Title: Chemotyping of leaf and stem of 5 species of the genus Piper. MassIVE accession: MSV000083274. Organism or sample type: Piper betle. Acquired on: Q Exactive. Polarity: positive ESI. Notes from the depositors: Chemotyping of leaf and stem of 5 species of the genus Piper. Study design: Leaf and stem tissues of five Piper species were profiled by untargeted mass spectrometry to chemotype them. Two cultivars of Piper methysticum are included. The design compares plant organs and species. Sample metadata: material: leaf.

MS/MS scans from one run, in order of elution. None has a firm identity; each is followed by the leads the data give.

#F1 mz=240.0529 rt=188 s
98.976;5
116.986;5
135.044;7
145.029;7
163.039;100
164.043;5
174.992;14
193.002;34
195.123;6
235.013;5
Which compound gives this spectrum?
Reads as calcium adduct ion (CaC6H16O7+). (p = 0.62)

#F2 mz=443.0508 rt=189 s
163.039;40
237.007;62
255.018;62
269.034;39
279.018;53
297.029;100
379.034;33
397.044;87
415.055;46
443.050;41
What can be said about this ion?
Reads as metal adduct ion. (p = 0.76)

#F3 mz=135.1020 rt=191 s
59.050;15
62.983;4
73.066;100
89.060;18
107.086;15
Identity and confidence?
Tentatively 2-(2-Ethoxyethoxy)ethanol, CCOCCOCCO or a related isomer (C6H14O3, [M+H]+). Class: Organooxygen compounds. (p = 0.53).
Ranked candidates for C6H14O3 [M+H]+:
  2-(2-Ethoxyethoxy)ethanol, CCOCCOCCO (47%)
  not listed (53%)
Fragment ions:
  59.050 = C3H7O+ (C3H8O2 lost)
  73.066 = C4H9O+ (C2H6O2 lost)
  89.060 = C4H9O2+ (C2H6O lost)

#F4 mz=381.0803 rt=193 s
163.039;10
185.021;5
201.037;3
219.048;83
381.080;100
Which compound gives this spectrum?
Ion C15H18NaO10+, likely [M+Na]+ of C15H18O10; structure open. (p = 0.76).
Ranked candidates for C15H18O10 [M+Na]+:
  O=C(C=Cc1ccc(O)c(O)c1)OOCC1OC(O)C(O)C(O)C1O (9%)
  O=C(C=Cc1ccc(O)c(O)c1)OCC(O)C(O)C(O)C(O)C(=O)O (in silico) (7%)
  O=C(C=Cc1ccc(O)c(O)c1)OC(=O)C(O)C(O)C(O)C(O)CO (5%)
  not listed (79%)
Fragment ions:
  163.039 = C9H7O3+
  185.021 = C9H6NaO3+ (C6H12O7 lost)
  219.048 = C6H12NaO7+ (C9H6O3 lost)
  381.080 = C15H18NaO10+ precursor

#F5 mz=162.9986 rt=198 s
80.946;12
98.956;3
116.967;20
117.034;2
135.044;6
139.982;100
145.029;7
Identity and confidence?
Reads as inorganic or metal-containing ion. (p = 0.80)

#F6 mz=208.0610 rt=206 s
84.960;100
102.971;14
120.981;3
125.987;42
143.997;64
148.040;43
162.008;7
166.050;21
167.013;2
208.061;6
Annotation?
Reads as calcium adduct ion (CaC4H14N3O4+). (p = 0.63)

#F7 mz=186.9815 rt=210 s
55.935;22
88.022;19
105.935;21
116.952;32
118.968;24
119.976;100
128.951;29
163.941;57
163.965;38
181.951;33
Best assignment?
Reads as inorganic or metal-containing ion. (p = 0.80)

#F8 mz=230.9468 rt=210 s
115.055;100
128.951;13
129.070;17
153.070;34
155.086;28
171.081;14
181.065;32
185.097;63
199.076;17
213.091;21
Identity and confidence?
Reads as inorganic or metal-containing ion. This scan alone may not settle the call. (p = 0.78)
